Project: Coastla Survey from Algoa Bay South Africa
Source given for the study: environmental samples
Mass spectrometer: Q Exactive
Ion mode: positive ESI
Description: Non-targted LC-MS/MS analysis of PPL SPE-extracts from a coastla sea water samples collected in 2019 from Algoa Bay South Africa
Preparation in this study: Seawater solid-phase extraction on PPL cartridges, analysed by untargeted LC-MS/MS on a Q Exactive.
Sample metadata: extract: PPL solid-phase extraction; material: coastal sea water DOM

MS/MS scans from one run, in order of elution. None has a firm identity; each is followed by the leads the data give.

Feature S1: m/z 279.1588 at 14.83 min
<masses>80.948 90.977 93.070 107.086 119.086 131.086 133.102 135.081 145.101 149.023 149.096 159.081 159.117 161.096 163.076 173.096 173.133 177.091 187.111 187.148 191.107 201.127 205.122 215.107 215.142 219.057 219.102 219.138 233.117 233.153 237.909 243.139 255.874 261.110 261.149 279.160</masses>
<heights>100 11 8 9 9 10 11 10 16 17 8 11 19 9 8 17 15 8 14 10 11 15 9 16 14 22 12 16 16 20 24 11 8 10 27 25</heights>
<label>"" "" "C7H9+" "C8H11+" "C9H11+" "C10H11+" "" "" "C11H13+" "C8H5O3+" "C10H13O+" "C11H11O+" "C12H15+" "C11H13O+" "C10H11O2+" "C12H13O+" "C13H17+" "C11H13O2+" "C13H15O+ (loss of C3H8O3)" "C14H19+ (loss of C2H4O4)" "C12H15O2+ (loss of C4H8O2)" "C14H17O+ (loss of C2H6O3)" "C13H17O2+ (loss of C3H6O2)" "C14H15O2+ (loss of C2H8O2)" "C15H19O+ (loss of CH2O2 + H2O)" "" "C13H15O3+ (loss of C3H8O)" "C14H19O2+ (loss of C2H4O2)" "C14H17O3+ (loss of C2H6O)" "C15H21O2+ (loss of CH2O2)" "" "C16H19O2+ (loss of 2 H2O)" "" "" "C16H21O3+ (loss of H2O)" "C16H23O4+ precursor"</label>
What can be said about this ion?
Ion C16H23O4+, likely [M+H]+ of C16H22O4; structure open. Estimated probability 0.93.

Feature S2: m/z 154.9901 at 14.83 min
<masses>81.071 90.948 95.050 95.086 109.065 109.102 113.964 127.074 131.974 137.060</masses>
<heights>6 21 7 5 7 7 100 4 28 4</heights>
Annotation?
Probably not a sample metabolite as such: iron adduct ion, FeC4H7N2O+. Estimated probability 0.92.

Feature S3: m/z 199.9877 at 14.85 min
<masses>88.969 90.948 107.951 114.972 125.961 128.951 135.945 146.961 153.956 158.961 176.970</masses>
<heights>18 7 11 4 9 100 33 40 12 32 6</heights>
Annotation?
Reads as inorganic or metal-containing ion. Estimated probability 0.80.

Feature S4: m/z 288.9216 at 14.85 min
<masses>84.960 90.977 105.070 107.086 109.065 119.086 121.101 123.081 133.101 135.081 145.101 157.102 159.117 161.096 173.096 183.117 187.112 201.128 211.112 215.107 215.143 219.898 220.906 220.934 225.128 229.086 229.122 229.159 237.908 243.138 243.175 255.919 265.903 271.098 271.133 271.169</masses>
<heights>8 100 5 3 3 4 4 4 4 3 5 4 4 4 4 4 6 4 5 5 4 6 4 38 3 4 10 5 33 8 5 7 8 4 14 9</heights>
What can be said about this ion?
Reads as inorganic or metal-containing ion. A better scan would help confirm this. Estimated probability 0.78.

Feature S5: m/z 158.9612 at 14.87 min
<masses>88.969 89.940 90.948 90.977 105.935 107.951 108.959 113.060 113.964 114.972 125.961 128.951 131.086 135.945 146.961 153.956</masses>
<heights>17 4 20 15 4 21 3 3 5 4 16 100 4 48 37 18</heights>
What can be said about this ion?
Reads as inorganic or metal-containing ion. Estimated probability 0.80.

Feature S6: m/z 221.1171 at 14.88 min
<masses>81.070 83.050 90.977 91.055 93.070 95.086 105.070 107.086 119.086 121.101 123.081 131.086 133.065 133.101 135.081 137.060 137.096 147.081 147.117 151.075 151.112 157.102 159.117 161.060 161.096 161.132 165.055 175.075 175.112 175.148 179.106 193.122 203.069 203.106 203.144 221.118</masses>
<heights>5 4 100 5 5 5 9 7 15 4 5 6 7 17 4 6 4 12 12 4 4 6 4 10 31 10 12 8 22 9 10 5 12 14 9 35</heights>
<label>"C6H9+" "C5H7O+" "" "C7H7+" "C7H9+" "C7H11+" "C8H9+" "C8H11+" "C9H11+" "" "C8H11O+ (loss of C5H6O2)" "C10H11+ (loss of C3H6O3)" "C9H9O+ (loss of C4H8O2)" "" "" "C8H9O2+ (loss of C5H8O)" "" "C10H11O+ (loss of C3H6O2)" "C11H15+ (loss of C2H2O3)" "" "" "C12H13+ (loss of CH2O2 + H2O)" "" "C10H9O2+ (loss of C3H8O)" "C11H13O+ (loss of C2H4O2)" "" "C9H9O3+ (loss of C4H8)" "C11H11O2+ (loss of C2H6O)" "C12H15O+ (loss of CH2O2)" "" "C11H15O2+ (loss of C2H2O)" "C12H17O2+ (loss of CO)" "" "C13H15O2+ (loss of H2O)" "" "C13H17O3+ precursor"</label>
Best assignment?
The ion is C13H17O3+. Estimated probability 1.00.

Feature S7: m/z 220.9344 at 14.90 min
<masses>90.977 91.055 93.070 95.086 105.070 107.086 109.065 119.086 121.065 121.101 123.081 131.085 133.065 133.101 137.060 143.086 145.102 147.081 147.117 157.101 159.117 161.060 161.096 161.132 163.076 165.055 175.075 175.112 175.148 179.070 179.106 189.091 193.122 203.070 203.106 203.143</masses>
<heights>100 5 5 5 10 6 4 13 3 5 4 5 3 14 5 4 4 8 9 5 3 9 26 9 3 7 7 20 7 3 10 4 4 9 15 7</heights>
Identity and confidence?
No formula scored well. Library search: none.

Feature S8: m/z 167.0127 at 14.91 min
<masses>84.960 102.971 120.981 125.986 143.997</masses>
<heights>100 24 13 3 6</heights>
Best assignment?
Reads as inorganic or metal-containing ion. Estimated probability 0.80.

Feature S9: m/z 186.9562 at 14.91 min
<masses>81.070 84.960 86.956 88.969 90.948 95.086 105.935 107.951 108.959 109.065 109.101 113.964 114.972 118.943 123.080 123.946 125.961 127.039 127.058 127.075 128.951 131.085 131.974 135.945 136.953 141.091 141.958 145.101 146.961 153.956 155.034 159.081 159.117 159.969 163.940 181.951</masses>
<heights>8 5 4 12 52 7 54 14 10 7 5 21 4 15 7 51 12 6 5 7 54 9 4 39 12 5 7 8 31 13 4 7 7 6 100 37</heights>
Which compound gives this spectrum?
Reads as inorganic or metal-containing ion. Estimated probability 0.80.

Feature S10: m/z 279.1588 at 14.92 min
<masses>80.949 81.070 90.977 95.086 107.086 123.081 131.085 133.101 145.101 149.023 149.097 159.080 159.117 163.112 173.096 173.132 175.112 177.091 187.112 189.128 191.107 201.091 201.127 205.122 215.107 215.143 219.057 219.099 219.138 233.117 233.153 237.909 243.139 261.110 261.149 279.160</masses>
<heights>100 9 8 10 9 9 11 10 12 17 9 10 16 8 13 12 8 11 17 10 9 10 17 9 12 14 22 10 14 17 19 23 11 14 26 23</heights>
<label>"" "C6H9+" "" "C7H11+" "C8H11+" "C8H11O+" "C10H11+" "" "C11H13+" "C8H5O3+" "C10H13O+" "C11H11O+" "C12H15+" "C11H15O+" "C12H13O+" "C13H17+" "C12H15O+" "C11H13O2+" "C13H15O+ (loss of C3H8O3)" "C13H17O+ (loss of C3H6O3)" "C12H15O2+ (loss of C4H8O2)" "C13H13O2+ (loss of C3H10O2)" "C14H17O+ (loss of C2H6O3)" "C13H17O2+ (loss of C3H6O2)" "C14H15O2+ (loss of C2H8O2)" "C15H19O+ (loss of CH2O2 + H2O)" "" "" "C14H19O2+ (loss of C2H4O2)" "C14H17O3+ (loss of C2H6O)" "" "" "C16H19O2+ (loss of 2 H2O)" "" "C16H21O3+ (loss of H2O)" "C16H23O4+ precursor"</label>
Which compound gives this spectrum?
Ion C16H23O4+, likely [M+H]+ of C16H22O4; structure open. Estimated probability 0.93.

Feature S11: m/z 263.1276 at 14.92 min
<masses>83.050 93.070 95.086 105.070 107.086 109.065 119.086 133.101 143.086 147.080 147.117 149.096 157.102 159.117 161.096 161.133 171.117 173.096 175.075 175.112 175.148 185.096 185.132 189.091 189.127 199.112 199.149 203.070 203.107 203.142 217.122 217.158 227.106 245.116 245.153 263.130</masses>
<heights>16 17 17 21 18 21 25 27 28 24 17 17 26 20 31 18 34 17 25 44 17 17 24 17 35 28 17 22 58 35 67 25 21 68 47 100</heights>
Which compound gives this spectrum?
Precursor loses H2O to 245.116, CH2O2 to 217.122, C2H4O2 to 203.107, C2H2O3 to 189.127. By mass alone: 171.117 C13H15+, 161.133 C12H17+, 159.117 C12H15+, 157.102 C12H13+, 149.096 C10H13O+, 147.117 C11H15+, 143.086 C11H11+, 119.086 C9H11+, 109.065 C7H9O+, 107.086 C8H11+, 105.070 C8H9+. No formula scored well. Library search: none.

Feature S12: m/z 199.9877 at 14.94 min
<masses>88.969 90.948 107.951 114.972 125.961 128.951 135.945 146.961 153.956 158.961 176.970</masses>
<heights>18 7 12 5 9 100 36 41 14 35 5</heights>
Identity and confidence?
Reads as inorganic or metal-containing ion. Estimated probability 0.80.

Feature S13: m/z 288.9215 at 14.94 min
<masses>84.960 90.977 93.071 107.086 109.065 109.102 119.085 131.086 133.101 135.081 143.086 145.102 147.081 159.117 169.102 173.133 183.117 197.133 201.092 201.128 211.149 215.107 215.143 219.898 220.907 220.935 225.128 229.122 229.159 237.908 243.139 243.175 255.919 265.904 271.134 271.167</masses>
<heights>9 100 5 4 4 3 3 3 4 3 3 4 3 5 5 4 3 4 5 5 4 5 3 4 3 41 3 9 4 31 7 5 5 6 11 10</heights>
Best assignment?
Reads as inorganic or metal-containing ion. A better scan would help confirm this. Estimated probability 0.78.

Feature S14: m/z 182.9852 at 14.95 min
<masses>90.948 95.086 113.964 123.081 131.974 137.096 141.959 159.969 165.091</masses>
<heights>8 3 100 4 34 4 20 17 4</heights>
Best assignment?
Reads as inorganic or metal-containing ion. A better scan would help confirm this. Estimated probability 0.78.

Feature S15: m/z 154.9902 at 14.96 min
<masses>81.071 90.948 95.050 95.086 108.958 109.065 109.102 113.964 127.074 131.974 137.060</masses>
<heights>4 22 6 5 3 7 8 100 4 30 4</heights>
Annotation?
Probably not a sample metabolite as such: iron adduct ion, FeC4H7N2O+. Estimated probability 0.92.

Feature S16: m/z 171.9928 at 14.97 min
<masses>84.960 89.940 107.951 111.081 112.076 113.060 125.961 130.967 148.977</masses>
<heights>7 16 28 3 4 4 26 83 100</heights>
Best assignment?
Reads as inorganic or metal-containing ion. Estimated probability 0.80.

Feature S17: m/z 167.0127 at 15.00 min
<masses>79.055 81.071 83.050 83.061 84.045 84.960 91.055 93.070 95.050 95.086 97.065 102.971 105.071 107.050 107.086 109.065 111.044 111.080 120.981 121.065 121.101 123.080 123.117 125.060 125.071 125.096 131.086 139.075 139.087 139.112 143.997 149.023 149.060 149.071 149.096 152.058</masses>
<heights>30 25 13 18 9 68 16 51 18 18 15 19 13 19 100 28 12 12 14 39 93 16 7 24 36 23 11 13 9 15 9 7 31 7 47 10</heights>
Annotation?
Reads as inorganic or metal-containing ion. A better scan would help confirm this. Estimated probability 0.78.

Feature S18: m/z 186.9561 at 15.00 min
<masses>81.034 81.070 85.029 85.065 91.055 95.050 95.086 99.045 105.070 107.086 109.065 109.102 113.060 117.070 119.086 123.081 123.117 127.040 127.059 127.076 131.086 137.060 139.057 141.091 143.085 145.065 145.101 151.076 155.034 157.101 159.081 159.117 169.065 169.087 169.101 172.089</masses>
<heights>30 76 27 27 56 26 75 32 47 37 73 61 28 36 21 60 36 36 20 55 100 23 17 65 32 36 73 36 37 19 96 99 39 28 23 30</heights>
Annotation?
Reads as inorganic or metal-containing ion. A better scan would help confirm this. Estimated probability 0.78.
